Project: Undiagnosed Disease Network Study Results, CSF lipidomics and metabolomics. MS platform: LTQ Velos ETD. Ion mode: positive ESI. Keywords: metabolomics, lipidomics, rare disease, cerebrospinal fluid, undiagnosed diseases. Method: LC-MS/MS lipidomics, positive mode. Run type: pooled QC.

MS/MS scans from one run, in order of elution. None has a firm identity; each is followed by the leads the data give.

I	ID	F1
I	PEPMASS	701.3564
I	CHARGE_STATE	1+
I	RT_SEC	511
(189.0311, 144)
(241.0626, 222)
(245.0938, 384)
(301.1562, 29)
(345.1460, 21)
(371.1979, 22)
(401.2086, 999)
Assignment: Main product ions: 401.2086 C20H34O6P+, 245.0938 C11H18O4P+. Ion formula probably C35H59O10P2+.

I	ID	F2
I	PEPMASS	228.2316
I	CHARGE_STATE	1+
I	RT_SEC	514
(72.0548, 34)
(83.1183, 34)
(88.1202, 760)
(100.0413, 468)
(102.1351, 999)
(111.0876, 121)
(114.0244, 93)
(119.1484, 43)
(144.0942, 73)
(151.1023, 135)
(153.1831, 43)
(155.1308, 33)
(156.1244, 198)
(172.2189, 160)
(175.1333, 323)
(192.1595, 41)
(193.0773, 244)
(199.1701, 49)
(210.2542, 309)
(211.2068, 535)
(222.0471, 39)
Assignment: Ion formula probably C14H30NO+.

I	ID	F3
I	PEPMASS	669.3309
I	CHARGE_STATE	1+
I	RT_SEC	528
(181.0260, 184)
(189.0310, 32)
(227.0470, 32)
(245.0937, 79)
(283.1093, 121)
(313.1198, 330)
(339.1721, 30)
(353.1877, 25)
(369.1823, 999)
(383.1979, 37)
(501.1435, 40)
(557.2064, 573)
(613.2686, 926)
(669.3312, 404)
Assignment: Neutral losses: C4H8 to 613.2686. Formula candidates: C34H55O9P2+ 0.09. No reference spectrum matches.

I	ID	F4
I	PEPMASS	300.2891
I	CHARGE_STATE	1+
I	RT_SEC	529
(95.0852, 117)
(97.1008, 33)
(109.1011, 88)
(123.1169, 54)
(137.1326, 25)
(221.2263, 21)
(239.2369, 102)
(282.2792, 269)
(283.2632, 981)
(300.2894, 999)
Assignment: Neutral losses: NH3 to 283.2632, H2O to 282.2792. Likely Palmitoylethanolamide, CCCCCCCCCCCCCCCC(=O)NCCO or a close isomer (C18H37NO2, [M+H]+). Likely class: Organonitrogen compounds.
Chance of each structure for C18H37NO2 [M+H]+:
74% Palmitoylethanolamide, CCCCCCCCCCCCCCCC(=O)NCCO
4% 2-aminoethyl hexadecanoate, CCCCCCCCCCCCCCCC(=O)OCCN
22% something else

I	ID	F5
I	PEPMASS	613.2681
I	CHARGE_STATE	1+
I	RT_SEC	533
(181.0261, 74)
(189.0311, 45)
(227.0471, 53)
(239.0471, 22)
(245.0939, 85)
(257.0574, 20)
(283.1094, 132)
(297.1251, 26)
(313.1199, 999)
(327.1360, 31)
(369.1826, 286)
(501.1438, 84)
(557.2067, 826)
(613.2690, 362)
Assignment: Neutral losses: C4H8 to 557.2067. Formula candidates: C30H47O9P2+ 0.17. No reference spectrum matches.

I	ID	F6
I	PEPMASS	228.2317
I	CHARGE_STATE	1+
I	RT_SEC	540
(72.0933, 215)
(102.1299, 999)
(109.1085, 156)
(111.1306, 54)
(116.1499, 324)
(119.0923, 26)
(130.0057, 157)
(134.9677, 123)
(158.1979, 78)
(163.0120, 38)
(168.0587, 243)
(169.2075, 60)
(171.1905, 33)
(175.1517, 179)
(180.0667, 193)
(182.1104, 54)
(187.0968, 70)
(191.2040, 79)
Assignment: Ion formula C14H30NO+; adduct and structure open. A better scan would help confirm this. Some main peaks are unassigned, so the spectrum may be mixed.

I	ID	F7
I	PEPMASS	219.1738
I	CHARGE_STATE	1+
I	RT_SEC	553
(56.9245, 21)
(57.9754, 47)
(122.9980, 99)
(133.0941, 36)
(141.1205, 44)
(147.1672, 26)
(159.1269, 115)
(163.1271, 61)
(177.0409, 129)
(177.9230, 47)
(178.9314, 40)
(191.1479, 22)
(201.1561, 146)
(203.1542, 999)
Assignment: Ion formula probably C15H23O+. A better scan would help confirm this. Some main peaks are unassigned, so the spectrum may be mixed.

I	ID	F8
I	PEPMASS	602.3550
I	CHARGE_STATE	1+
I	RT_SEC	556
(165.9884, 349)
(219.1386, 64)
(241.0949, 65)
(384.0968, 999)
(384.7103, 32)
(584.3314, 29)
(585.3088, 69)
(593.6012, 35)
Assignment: Ion formula C34H49N3NaO5+; adduct and structure open. A better scan would help confirm this.

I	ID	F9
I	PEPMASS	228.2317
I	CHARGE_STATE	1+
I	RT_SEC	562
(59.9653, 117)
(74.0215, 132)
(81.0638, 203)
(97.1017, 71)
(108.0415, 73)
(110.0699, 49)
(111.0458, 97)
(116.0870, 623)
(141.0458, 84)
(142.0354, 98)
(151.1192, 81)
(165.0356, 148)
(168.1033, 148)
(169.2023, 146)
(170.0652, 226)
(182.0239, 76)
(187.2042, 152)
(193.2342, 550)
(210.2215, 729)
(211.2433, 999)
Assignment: Neutral losses: H2O to 210.2215. Ion formula probably C14H30NO+.

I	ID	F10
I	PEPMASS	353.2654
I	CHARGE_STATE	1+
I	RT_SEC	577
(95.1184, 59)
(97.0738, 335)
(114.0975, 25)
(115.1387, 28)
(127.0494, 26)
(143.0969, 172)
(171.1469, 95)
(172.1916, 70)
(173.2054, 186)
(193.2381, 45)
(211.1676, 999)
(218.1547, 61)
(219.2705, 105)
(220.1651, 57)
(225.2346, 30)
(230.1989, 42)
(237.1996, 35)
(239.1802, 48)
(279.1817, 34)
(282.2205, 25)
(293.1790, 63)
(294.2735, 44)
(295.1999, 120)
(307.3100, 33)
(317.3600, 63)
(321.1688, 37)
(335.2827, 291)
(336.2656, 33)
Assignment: Ion formula probably C19H38NaO4+. This ion alone may not settle the call.

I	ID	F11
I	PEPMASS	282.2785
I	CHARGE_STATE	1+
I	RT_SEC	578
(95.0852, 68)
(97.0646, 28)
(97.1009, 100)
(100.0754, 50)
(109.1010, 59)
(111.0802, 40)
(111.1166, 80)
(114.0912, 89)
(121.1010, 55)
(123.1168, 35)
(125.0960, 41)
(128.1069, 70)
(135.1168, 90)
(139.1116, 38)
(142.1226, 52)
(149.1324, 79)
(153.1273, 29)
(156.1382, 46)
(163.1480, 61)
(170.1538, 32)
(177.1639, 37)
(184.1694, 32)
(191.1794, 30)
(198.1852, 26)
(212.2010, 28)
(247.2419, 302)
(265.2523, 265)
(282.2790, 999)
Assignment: Neutral losses: NH3 to 265.2523, H2O + NH3 to 247.2419. A weak lead: FA 18:1 amide, C18H35NO, [M+H]+.

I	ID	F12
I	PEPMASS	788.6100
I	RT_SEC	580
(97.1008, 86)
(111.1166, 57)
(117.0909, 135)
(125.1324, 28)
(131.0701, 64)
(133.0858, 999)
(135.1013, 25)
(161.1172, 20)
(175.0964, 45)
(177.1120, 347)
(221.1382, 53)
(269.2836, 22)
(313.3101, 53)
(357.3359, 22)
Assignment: [M+NH4]+ of C40H82O13; a weak lead is CCCCCCCCCCCCCCCCOCCOCCOCCOCCOCCOCCOCCOCCOCCOCCOCCOCCO or something close to it. Likely class: Organooxygen compounds.
Chance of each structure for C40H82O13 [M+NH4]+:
58% CCCCCCCCCCCCCCCCOCCOCCOCCOCCOCCOCCOCCOCCOCCOCCOCCOCCO
4% CCCCCCCCC(CCCCCC)COCCOCCOCCOCCOCCOCCOCCOCCOCCOCCOCCOCCO
38% something else

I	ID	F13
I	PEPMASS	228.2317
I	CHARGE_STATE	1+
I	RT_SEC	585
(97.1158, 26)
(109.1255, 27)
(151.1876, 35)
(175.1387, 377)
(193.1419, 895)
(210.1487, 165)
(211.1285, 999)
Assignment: Ion formula probably C14H30NO+. A better scan would help confirm this. Some main peaks are unassigned, so the spectrum may be mixed.

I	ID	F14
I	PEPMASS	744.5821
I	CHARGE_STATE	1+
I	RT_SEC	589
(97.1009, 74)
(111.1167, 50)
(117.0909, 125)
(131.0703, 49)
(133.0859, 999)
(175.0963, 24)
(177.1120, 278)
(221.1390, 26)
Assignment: [M+NH4]+ of C38H78O12; a weak lead is CCCCCCCCCCCCCCCCOCCOCCOCCOCCOCCOCCOCCOCCOCCOCCOCCO or something close to it. Likely class: Organooxygen compounds.
Chance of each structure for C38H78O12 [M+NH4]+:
62% CCCCCCCCCCCCCCCCOCCOCCOCCOCCOCCOCCOCCOCCOCCOCCOCCO
38% something else

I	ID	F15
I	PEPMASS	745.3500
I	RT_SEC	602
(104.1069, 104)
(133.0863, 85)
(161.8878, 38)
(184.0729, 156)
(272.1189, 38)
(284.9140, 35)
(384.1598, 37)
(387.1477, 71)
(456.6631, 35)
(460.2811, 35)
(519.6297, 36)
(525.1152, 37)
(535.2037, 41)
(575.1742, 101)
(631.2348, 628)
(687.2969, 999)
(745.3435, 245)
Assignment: Small ions: 133.0863 C6H13O3+, 104.1069 C5H14NO+. No confident formula. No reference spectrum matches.
